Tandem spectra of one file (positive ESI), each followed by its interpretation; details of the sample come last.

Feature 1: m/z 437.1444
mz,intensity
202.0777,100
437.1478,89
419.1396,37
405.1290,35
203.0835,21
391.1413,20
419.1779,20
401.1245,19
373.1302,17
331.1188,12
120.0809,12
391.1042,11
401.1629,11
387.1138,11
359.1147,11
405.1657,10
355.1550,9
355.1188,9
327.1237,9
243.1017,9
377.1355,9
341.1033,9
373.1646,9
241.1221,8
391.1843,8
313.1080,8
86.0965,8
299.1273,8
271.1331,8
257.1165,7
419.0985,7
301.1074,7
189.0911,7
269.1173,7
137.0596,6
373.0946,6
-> Fragments with one fitting formula: 137.0596 C8H9O2+, 120.0809 C8H10N+, 86.0965 C5H12N+. Formula: undetermined. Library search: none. Retention 226 s.

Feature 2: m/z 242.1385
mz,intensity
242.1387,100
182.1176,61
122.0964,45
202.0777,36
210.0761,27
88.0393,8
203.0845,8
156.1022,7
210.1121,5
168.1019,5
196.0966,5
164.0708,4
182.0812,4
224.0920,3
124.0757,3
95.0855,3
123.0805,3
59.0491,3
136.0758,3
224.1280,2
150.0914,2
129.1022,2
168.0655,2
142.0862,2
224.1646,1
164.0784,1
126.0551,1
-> Likely formula C12H19NO4 ([M+H]+, ion C12H20NO4+). Estimated probability 0.80. Retention 216 s.
Assigned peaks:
242.1387 C12H20NO4+ precursor
210.1121 C11H16NO3+
196.0966 C10H14NO3+
182.1176 C10H16NO2+
182.0812 C9H12NO3+
168.1019 C9H14NO2+
164.0708 C9H10NO2+
156.1022 C8H14NO2+
136.0758 C8H10NO+
124.0757 C7H10NO+
122.0964 C8H12N+
95.0855 C7H11+
88.0393 C3H6NO2+
59.0491 C3H7O+

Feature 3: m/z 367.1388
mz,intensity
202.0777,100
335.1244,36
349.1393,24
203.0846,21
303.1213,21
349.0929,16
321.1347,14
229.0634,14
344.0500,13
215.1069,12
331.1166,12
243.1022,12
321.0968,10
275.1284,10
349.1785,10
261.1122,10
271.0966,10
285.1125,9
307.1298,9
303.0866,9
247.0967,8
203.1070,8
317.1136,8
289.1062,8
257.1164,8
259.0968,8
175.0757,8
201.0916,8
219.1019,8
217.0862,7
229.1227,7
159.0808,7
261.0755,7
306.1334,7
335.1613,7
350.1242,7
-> Precursor loses 2 H2O to 331.1166, C2H6O to 321.0968. Formula: undetermined. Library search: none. Retention 215 s.

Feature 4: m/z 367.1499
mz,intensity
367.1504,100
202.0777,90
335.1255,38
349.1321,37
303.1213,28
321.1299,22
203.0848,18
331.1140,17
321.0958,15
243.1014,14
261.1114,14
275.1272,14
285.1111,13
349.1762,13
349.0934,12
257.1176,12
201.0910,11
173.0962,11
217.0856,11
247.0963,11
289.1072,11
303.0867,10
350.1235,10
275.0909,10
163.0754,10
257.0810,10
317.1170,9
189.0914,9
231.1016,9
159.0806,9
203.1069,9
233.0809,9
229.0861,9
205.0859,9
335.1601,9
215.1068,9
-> Likely formula C17H22N2O7 ([M+H]+, ion C17H23N2O7+). This scan alone may not settle the call. Estimated probability 0.76. Retention 220 s.
Assigned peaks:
367.1504 C17H23N2O7+ precursor
350.1235 C17H20NO7+
303.0867 C16H15O6+
289.1072 C16H17O5+
275.1272 C16H19O4+
275.0909 C15H15O5+
261.1114 C15H17O4+
257.1176 C16H17O3+
257.0810 C15H13O4+
247.0963 C14H15O4+
243.1014 C15H15O3+
233.0809 C13H13O4+
231.1016 C14H15O3+
229.0861 C14H13O3+
217.0856 C13H13O3+
215.1068 C14H15O2+
205.0859 C12H13O3+
203.1069 C13H15O2+
201.0910 C13H13O2+
189.0914 C12H13O2+
173.0962 C12H13O+
163.0754 C10H11O2+
159.0806 C11H11O+

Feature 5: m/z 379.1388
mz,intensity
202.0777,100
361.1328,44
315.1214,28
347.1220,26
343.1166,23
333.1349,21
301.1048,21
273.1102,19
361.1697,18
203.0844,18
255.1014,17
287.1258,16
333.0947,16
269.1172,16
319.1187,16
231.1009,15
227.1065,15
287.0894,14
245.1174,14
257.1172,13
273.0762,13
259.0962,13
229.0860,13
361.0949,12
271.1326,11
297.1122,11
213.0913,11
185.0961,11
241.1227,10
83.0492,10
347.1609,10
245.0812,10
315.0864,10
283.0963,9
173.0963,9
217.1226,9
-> Precursor loses 2 H2O to 343.1166, C2H4O2 to 319.1187. Fragments with one fitting formula: 83.0492 C5H7O+. Formula: undetermined. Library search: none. Retention 230 s.

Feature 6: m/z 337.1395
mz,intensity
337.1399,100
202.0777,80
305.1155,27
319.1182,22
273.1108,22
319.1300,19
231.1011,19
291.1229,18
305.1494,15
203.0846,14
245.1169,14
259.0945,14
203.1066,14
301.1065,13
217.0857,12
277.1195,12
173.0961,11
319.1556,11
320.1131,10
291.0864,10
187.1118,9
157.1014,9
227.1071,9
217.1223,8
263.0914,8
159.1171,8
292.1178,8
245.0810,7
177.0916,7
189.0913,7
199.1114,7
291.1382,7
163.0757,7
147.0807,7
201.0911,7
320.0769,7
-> Ion formula probably C16H21N2O6+. Retention 221 s.

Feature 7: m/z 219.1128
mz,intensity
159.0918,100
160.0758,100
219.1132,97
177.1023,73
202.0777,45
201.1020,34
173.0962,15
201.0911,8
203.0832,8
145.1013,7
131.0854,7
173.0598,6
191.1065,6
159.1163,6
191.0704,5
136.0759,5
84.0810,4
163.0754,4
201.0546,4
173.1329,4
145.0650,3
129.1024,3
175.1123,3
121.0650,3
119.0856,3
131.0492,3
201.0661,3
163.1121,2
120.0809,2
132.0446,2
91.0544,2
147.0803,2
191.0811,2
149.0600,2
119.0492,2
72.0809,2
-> [M+H]+ of C12H14N2O2; a weak lead is N-Acetylserotonin, CC(=O)NCCc1c[nH]c2ccc(O)cc12 or something close to it. Likely class: Indoles and derivatives. Estimated probability 0.51. Retention 215 s.
Assigned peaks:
219.1132 C12H15N2O2+ precursor
201.1020 C12H13N2O+
177.1023 C10H13N2O+
173.0598 C11H9O2+
160.0758 C10H10NO+
159.0918 C10H11N2+
145.1013 C11H13+
136.0759 C8H10NO+
131.0854 C10H11+
84.0810 C5H10N+
Candidates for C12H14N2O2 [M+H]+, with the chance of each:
N-Acetylserotonin, CC(=O)NCCc1c[nH]c2ccc(O)cc12 9%
N-[2-(2-oxo-1,3-dihydroindol-3-yl)ethyl]acetamide, CC(=O)NCCC1C(=O)Nc2ccccc21 9%
1-acetyl-1,2,3,3a,8,8ahexahydropyrrolo[2,3-b]indol-3a-ol, CC(=O)N1CCC2(O)c3ccccc3NC12 4%
other 78%

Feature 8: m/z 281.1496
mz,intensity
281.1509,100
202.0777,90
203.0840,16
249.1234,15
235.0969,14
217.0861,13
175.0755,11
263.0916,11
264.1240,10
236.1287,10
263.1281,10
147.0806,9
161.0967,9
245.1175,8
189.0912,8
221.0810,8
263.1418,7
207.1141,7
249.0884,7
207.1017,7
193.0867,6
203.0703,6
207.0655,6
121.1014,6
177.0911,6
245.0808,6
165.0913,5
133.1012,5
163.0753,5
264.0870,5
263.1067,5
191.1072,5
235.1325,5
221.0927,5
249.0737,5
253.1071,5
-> Reads as calcium adduct ion (CaC8H25N4O4+). Estimated probability 0.54. Retention 212 s.

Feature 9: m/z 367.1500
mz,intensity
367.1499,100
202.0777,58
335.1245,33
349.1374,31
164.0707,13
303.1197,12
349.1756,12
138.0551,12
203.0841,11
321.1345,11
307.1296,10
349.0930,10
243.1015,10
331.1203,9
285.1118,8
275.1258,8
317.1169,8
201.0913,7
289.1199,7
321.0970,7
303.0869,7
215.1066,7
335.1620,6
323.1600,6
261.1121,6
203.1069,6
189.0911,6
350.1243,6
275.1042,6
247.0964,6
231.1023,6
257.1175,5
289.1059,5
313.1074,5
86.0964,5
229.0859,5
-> Likely formula C17H22N2O7 ([M+H]+, ion C17H23N2O7+). This scan alone may not settle the call. Estimated probability 0.77. Retention 213 s.
Assigned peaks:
367.1499 C17H23N2O7+ precursor
350.1243 C17H20NO7+
335.1245 C16H19N2O6+
323.1600 C16H23N2O5+
321.0970 C16H17O7+
307.1296 C15H19N2O5+
303.0869 C16H15O6+
261.1121 C15H17O4+
257.1175 C16H17O3+
247.0964 C14H15O4+
243.1015 C15H15O3+
231.1023 C14H15O3+
229.0859 C14H13O3+
215.1066 C14H15O2+
203.1069 C13H15O2+
201.0913 C13H13O2+
189.0911 C12H13O2+
164.0707 C9H10NO2+
138.0551 C7H8NO2+
86.0964 C5H12N+

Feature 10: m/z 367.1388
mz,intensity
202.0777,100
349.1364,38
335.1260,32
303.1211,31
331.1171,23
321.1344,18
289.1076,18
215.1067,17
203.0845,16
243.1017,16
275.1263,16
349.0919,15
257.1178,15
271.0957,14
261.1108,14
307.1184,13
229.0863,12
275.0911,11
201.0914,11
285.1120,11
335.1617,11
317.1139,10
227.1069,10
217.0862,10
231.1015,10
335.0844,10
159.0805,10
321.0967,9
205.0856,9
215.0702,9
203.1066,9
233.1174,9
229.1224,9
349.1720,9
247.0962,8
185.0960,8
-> Likely formula C18H22O8 ([M+H]+, ion C18H23O8+). Estimated probability 0.88. Retention 222 s.
Assigned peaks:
331.1171 C18H19O6+
321.0967 C16H17O7+
307.1184 C16H19O6+
289.1076 C16H17O5+
285.1120 C17H17O4+
275.0911 C15H15O5+
271.0957 C16H15O4+
257.1178 C16H17O3+
247.0962 C14H15O4+
243.1017 C15H15O3+
233.1174 C14H17O3+
231.1015 C14H15O3+
229.1224 C15H17O2+
229.0863 C14H13O3+
227.1069 C15H15O2+
217.0862 C13H13O3+
215.1067 C14H15O2+
215.0702 C13H11O3+
205.0856 C12H13O3+
203.1066 C13H15O2+
201.0914 C13H13O2+
185.0960 C13H13O+
159.0805 C11H11O+

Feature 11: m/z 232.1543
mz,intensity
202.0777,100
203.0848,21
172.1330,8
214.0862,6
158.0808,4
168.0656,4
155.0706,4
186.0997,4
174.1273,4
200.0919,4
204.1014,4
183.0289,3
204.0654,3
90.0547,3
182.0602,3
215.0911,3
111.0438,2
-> Composition C11H22NO4+; not identified further. This scan alone may not settle the call. Retention 216 s.

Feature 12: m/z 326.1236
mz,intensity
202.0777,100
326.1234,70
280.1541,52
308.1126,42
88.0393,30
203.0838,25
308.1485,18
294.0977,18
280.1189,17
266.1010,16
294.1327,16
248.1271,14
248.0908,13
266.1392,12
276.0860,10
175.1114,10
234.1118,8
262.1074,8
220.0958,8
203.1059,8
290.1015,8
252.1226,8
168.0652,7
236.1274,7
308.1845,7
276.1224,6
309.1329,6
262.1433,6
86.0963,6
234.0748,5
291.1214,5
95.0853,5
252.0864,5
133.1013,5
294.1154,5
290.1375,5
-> Ion formula probably C15H20NO7+. Retention 229 s.

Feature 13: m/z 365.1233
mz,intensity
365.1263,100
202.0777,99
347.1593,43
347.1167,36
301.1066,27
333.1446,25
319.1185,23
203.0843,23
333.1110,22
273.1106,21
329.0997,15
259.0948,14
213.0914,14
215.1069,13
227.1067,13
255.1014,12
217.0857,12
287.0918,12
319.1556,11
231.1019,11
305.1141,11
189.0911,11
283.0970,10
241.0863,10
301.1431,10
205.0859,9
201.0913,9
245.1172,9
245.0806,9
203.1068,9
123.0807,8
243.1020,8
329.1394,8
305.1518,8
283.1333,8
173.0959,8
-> Ion formula probably C18H21O8+. Another ion of the same compound would help confirm this. Estimated probability 0.86. Retention 213 s.
Assigned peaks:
365.1263 C18H21O8+ precursor
319.1185 C17H19O6+
301.1066 C17H17O5+
287.0918 C16H15O5+
283.0970 C17H15O4+
255.1014 C16H15O3+
245.1172 C15H17O3+
245.0806 C14H13O4+
243.1020 C15H15O3+
241.0863 C15H13O3+
231.1019 C14H15O3+
227.1067 C15H15O2+
217.0857 C13H13O3+
215.1069 C14H15O2+
213.0914 C14H13O2+
205.0859 C12H13O3+
203.1068 C13H15O2+
201.0913 C13H13O2+
189.0911 C12H13O2+
173.0959 C12H13O+

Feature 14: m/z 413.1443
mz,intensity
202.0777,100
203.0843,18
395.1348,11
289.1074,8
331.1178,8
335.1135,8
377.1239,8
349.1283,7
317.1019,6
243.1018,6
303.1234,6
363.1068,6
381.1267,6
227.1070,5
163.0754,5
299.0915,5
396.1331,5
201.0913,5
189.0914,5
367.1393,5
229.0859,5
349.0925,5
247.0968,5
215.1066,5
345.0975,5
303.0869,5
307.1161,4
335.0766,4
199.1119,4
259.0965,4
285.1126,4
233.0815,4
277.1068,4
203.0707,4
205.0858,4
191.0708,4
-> Likely formula C19H24O10 ([M+H]+, ion C19H25O10+). Estimated probability 0.75. Retention 228 s.
Assigned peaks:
377.1239 C19H21O8+
367.1393 C18H23O8+
363.1068 C18H19O8+
349.1283 C18H21O7+
349.0925 C17H17O8+
345.0975 C18H17O7+
335.0766 C16H15O8+
331.1178 C18H19O6+
317.1019 C17H17O6+
303.1234 C17H19O5+
303.0869 C16H15O6+
299.0915 C17H15O5+
289.1074 C16H17O5+
285.1126 C17H17O4+
277.1068 C15H17O5+
259.0965 C15H15O4+
247.0968 C14H15O4+
243.1018 C15H15O3+
233.0815 C13H13O4+
229.0859 C14H13O3+
227.1070 C15H15O2+
215.1066 C14H15O2+
201.0913 C13H13O2+
199.1119 C14H15O+
191.0708 C11H11O3+
189.0914 C12H13O2+
163.0754 C10H11O2+

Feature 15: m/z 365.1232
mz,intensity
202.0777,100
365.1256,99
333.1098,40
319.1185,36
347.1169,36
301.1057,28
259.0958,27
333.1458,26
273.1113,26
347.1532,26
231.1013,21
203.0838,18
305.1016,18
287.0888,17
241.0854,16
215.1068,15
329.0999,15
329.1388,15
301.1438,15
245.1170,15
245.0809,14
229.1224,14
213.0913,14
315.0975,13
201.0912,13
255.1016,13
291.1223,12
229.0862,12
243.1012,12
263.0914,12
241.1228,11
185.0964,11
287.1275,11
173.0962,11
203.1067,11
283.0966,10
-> Precursor loses CH2O2 to 319.1185, C2H4O2 to 305.1016, C2H2O3 to 291.1223. Formula: undetermined. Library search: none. Retention 226 s.

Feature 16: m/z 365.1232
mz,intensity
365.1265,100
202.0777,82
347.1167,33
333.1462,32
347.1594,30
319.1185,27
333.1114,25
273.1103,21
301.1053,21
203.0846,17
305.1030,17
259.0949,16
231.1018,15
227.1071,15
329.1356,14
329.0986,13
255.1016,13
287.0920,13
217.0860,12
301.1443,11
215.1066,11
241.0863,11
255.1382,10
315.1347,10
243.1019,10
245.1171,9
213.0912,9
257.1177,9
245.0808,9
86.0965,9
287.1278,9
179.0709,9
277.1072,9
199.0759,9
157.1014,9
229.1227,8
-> Precursor loses CH2O2 to 319.1185, C2H4O2 to 305.1030. Fragments with one fitting formula: 157.1014 C12H13+, 86.0965 C5H12N+. Formula: undetermined. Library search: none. Retention 219 s.

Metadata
Listed for the study as a whole: Synechococcus, environmental samples
MS platform: Orbitrap Exploris 480
Study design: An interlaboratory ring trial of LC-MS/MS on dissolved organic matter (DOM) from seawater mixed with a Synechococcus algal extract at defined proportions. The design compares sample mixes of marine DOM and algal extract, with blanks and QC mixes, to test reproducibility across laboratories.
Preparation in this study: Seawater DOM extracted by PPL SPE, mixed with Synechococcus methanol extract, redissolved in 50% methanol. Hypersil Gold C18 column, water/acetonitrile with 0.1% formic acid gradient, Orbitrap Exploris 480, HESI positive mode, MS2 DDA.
This injection: material: marine DOM extract only; method: Pos mode, MS2, Orbitrap Exploris 480, C18
Project: DOM Interlab Ring Trial LCMS - Lab 26
